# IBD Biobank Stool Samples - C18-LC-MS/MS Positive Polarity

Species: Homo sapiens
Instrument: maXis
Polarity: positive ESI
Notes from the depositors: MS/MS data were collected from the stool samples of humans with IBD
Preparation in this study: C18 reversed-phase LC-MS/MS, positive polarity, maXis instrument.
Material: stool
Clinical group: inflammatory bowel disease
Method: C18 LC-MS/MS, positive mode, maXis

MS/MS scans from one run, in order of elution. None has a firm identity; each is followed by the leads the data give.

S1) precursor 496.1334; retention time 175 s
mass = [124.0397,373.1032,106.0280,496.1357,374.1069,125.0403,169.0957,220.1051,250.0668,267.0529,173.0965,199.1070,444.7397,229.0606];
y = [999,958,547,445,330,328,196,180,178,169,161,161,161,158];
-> Low-mass fragments fit 124.0397 C6H6NO2+.

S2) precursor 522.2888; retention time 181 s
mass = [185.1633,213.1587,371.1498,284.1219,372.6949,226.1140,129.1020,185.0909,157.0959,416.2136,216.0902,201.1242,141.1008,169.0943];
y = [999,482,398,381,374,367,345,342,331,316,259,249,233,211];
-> Low-mass fragments fit 129.1020 C6H13N2O+.

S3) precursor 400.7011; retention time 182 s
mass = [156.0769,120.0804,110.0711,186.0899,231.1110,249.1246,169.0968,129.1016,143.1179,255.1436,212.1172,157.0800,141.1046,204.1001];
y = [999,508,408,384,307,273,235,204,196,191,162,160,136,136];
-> Low-mass fragments fit 143.1179 C7H15N2O+, 120.0804 C8H10N+.

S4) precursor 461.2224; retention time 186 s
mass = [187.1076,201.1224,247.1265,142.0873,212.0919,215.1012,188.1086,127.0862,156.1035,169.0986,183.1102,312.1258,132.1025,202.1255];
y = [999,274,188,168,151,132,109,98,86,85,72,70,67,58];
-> C19H33N4O9+; most likely C19H32N4O9 as [M+H]+. No structure assigned.
Annotated peaks: m/z 215.1012 C9H15N2O4+; m/z 212.0919 C10H14NO4+; m/z 201.1224 C9H17N2O3+; m/z 187.1076 C8H15N2O3+; m/z 127.0862 C6H11N2O+

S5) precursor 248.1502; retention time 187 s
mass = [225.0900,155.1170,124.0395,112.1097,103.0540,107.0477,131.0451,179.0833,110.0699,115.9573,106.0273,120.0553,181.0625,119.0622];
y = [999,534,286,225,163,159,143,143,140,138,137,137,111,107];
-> No annotation.

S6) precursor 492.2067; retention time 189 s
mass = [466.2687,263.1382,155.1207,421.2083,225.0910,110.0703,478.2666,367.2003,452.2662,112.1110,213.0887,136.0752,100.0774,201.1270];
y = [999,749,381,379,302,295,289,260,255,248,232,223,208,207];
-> Low-mass fragments fit 112.1110 C7H14N+, 110.0703 C5H8N3+.

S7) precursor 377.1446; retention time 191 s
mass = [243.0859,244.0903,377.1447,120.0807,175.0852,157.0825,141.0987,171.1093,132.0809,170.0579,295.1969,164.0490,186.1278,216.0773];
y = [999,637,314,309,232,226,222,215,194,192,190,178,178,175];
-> [M+H]+ of C17H20N4O6; best candidate, uncertain: Riboflavin, Cc1cc2nc3c(=O)[nH]c(=O)nc-3n(CC(O)C(O)C(O)CO)c2cc1C. Likely class: Pteridines and derivatives.
Annotated peaks: m/z 377.1447 C17H21N4O6+ (precursor); m/z 186.1278 C13H16N+; m/z 175.0852 C10H11N2O+; m/z 170.0579 C9H6N4+•; m/z 132.0809 C9H10N+; m/z 120.0807 C8H10N+
Ranked candidates for C17H20N4O6 [M+H]+: 58% Riboflavin, Cc1cc2nc3c(=O)[nH]c(=O)nc-3n(CC(O)C(O)C(O)CO)c2cc1C; 7% Cc1ccc2c(nc3c(=O)[nH]c(=O)nc-3n2CC(O)C(O)C(O)CO)c1C; 35% something else

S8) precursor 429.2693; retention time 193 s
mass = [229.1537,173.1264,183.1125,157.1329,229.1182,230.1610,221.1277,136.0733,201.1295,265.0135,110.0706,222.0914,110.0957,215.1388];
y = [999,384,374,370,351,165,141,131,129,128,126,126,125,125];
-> Low-mass fragments fit 110.0957 C7H12N+, 110.0706 C5H8N3+.

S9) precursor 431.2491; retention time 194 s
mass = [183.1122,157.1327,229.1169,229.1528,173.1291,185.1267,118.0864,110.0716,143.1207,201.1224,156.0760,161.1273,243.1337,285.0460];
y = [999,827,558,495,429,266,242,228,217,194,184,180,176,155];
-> Low-mass fragments fit 156.0760 C6H10N3O2+, 118.0864 C5H12NO2+.

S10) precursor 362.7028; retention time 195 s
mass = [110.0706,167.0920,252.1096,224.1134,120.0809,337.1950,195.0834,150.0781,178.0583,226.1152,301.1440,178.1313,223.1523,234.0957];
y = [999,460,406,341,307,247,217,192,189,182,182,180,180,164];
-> Low-mass fragments fit 120.0809 C8H10N+, 110.0706 C5H8N3+.

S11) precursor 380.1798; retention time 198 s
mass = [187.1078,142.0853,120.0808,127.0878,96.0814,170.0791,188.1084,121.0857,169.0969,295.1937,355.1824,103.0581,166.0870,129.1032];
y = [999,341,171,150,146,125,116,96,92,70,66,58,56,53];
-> Low-mass fragments fit 121.0857 C5H13O3+, 120.0808 C8H10N+, 96.0814 C6H10N+.

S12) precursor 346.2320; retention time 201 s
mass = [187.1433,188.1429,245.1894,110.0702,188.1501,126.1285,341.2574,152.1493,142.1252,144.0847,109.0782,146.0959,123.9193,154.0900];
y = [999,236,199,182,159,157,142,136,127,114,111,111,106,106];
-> Low-mass fragments fit 146.0959 C10H12N+, 110.0702 C5H8N3+.

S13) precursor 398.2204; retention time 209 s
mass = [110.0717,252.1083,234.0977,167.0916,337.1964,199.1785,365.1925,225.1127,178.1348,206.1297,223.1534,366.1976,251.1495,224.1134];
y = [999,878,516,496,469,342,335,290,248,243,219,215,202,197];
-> No confident match or formula.

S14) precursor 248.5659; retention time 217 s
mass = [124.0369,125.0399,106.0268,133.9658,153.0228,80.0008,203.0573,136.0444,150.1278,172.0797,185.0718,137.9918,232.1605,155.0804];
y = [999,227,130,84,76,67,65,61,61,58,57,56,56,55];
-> No confident match or formula.

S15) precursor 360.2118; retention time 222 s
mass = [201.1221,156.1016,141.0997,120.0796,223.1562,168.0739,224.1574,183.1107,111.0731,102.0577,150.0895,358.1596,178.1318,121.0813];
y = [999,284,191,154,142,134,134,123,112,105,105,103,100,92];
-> Best ion formula, uncertain: C16H30N3O6+.
Annotated peaks: m/z 223.1562 C13H21NO2+•; m/z 201.1221 C9H17N2O3+; m/z 156.1016 C8H14NO2+; m/z 120.0796 C8H10N+
Ranked candidates for C16H29N3O6 [M+H]+: 21% Asp-Ile-Ile, CCC(C)C(NC(=O)C(NC(=O)C(N)CC(=O)O)C(C)CC)C(=O)O; 8% Asp-Ile-Leu, CCC(C)C(NC(=O)C(N)CC(=O)O)C(=O)NC(CC(C)C)C(=O)O; 4% Asp-Leu-Ile, CCC(C)C(NC(=O)C(CC(C)C)NC(=O)C(N)CC(=O)O)C(=O)O; 67% something else

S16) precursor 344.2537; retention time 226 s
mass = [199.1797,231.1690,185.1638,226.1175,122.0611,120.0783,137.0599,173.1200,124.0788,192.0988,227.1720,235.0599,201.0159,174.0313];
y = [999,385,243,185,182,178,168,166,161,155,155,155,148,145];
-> Composition C17H34N3O4+; not identified further. This scan alone may not settle the call.

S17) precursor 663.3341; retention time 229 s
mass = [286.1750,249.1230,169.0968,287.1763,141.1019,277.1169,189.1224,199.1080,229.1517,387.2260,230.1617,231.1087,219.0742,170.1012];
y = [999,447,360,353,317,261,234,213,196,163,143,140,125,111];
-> C31H47N6O10+; most likely C31H46N6O10 as [M+H]+. No structure assigned. Likely class: Polypeptides.
Annotated peaks: m/z 387.2260 C22H31N2O4+; m/z 286.1750 C13H24N3O4+; m/z 277.1169 C14H17N2O4+; m/z 249.1230 C13H17N2O3+; m/z 231.1087 C8H15N4O4+; m/z 199.1080 C9H15N2O3+; m/z 189.1224 C8H17N2O3+; m/z 169.0968 C8H13N2O2+; m/z 141.1019 C7H13N2O+
Ranked candidates for C31H46N6O10 [M+H]+: 19% CC(NC(=O)C1CCCN1C(=O)C(NC(=O)C(Cc1ccccc1)NC(=O)C(N)CCC(=O)O)C(C)O)C(=O)NC(C(=O)O)C(C)C (in silico); 81% something else

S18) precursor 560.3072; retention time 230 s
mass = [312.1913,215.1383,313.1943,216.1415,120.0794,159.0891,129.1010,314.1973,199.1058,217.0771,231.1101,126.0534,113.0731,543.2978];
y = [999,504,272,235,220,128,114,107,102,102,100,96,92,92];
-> Low-mass fragments fit 120.0794 C8H10N+.

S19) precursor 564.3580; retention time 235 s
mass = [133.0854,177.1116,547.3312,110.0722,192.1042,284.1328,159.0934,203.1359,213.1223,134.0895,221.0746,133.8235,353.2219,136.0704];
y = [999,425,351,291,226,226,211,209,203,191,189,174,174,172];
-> Composition C24H54NO13+; not identified further. This scan alone may not settle the call.

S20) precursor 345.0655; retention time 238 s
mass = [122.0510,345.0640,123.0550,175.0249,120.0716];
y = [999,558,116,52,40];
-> Ranked ion formulas (unconfirmed): C15H13N4O4S+ (score 0.17, explains 70%).

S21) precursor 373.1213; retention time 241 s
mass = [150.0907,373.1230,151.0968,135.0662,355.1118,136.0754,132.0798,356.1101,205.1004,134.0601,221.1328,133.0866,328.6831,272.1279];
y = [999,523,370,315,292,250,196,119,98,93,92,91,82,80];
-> [M+H]+ of C19H20N2O4S; best candidate, uncertain: Hydroxypioglitazone, CC(O)c1ccc(CCOc2ccc(CC3SC(=O)NC3=O)cc2)nc1.
Annotated peaks: m/z 373.1230 C19H21N2O4S+ (precursor); m/z 355.1118 C19H19N2O3S+ (H2O lost); m/z 272.1279 C16H18NO3+; m/z 221.1328 C17H17+; m/z 150.0907 C9H12NO+; m/z 136.0754 C8H10NO+; m/z 134.0601 C8H8NO+; m/z 132.0798 C9H10N+
Ranked candidates for C19H20N2O4S [M+H]+: 53% Hydroxypioglitazone, CC(O)c1ccc(CCOc2ccc(CC3SC(=O)NC3=O)cc2)nc1; 10% CCc1ccc(C(O)COc2ccc(CC3SC(=O)NC3=O)cc2)nc1; 7% CCc1ccc(CCOc2ccc(CC3SC(=O)NC3=O)cc2)[n+]([O-])c1; 30% something else

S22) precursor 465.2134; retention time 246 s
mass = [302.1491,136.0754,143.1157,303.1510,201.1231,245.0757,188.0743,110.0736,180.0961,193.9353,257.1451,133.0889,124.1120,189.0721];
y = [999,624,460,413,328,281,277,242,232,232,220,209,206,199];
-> Low-mass fragments fit 136.0754 C8H10NO+, 124.1120 C8H14N+.

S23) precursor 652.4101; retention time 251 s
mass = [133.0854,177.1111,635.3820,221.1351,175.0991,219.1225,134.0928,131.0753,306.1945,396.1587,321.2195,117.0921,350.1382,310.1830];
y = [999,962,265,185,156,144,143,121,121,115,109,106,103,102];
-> [M+NH4]+ of C28H58O15, probably HO-PEG14-OH, OCCOCCOCCOCCOCCOCCOCCOCCOCCOCCOCCOCCOCCOCCO. Likely class: Organooxygen compounds.
Annotated peaks: m/z 635.3820 C28H59O15+ (NH3 lost); m/z 321.2195 C23H29O+; m/z 219.1225 C10H19O5+; m/z 177.1111 C8H17O4+; m/z 175.0991 C11H13NO+•; m/z 133.0854 C6H13O3+
Ranked candidates for C28H58O15 [M+NH4]+: 84% HO-PEG14-OH, OCCOCCOCCOCCOCCOCCOCCOCCOCCOCCOCCOCCOCCOCCO; 16% something else

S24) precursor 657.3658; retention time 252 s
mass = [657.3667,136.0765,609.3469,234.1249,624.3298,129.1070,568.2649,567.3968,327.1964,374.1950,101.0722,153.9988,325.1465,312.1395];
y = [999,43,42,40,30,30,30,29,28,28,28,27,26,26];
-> Composition C28H58NaO15+; not identified further. This ion alone may not settle the call.

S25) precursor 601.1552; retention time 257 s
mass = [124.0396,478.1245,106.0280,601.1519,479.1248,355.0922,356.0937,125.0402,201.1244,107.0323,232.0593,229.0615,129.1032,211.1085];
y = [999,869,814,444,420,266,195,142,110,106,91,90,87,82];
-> [M+H]+ of C30H24N4O10; probably Nicofuranose, O=C(OCC1OC(O)(COC(=O)c2cccnc2)C(OC(=O)c2cccnc2)C1OC(=O)c1cccnc1)c1cccnc1 or a near isomer. Likely class: Carboxylic acids and derivatives.
Annotated peaks: m/z 601.1519 C30H25N4O10+ (precursor); m/z 479.1248 C28H19N2O6+; m/z 355.0922 C18H15N2O6+; m/z 232.0593 C12H10NO4+; m/z 201.1244 C12H15N3+•; m/z 124.0396 C6H6NO2+; m/z 106.0280 C6H4NO+
Ranked candidates for C30H24N4O10 [M+H]+: 36% Nicofuranose, O=C(OCC1OC(O)(COC(=O)c2cccnc2)C(OC(=O)c2cccnc2)C1OC(=O)c1cccnc1)c1cccnc1; 8% O=C(OC1C(O)C(O)C(OC(=O)c2cccnc2)C(OC(=O)c2cccnc2)C1OC(=O)c1cccnc1)c1cccnc1; 3% O=C(OCC1OC(OC(=O)c2cccnc2)C(OC(=O)c2cccnc2)C(OC(=O)c2cccnc2)C1O)c1cccnc1 (in silico); 3% O=C(OCC1OC(OC(=O)c2cccnc2)C(O)C(OC(=O)c2cccnc2)C1OC(=O)c1cccnc1)c1cccnc1 (in silico); 50% something else

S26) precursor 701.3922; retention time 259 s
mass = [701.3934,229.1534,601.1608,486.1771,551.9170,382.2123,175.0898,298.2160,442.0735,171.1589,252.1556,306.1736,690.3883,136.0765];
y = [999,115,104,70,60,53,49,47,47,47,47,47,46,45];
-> Best ion formula, uncertain: C30H62NaO16+. This ion alone may not settle the call.

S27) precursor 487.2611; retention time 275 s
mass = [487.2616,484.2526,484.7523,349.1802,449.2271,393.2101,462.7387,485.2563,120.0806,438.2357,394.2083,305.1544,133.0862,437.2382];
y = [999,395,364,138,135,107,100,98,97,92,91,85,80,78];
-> Low-mass fragments fit 133.0862 C6H13O3+, 120.0806 C8H10N+.

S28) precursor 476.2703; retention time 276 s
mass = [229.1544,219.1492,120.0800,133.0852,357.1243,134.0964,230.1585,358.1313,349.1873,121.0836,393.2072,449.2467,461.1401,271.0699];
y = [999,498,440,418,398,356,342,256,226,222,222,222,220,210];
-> Low-mass fragments fit 134.0964 C9H12N+, 120.0800 C8H10N+.

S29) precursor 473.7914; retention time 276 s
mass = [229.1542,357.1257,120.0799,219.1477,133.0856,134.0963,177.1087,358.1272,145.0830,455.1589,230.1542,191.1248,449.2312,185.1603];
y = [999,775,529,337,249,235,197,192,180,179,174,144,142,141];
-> Low-mass fragments fit 134.0963 C9H12N+, 133.0856 C6H13O3+, 120.0799 C8H10N+.
